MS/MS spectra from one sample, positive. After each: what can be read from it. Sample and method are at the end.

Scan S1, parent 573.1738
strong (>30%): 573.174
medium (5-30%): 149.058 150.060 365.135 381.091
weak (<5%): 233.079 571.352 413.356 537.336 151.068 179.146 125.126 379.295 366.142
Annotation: Ion formula C30H30NaO10+; adduct and structure open. Another ion of the same compound would help confirm this. It comes off at 6.1 min.

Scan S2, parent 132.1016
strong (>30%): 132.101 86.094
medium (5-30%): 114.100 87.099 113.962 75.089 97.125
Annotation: Ion formula C6H14NO2+; adduct and structure open. This scan alone may not settle the call. It comes off at 5.8 min.

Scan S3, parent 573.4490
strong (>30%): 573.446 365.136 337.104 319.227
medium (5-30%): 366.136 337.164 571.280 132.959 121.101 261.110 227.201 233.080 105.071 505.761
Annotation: Low-mass fragments fit 121.101 C9H13+. No formula scored well. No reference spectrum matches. It comes off at 9.3 min.

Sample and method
Organism: Homo sapiens
Instrument: maXis
Preparation in this study: Swab samples analyzed by LC-MS on a C18 column in positive mode, maXis instrument.
Method: C18 column, positive mode, maXis
Material: skin swab, head
Project: Surferbiome London
Keywords: surferbiome, american gut
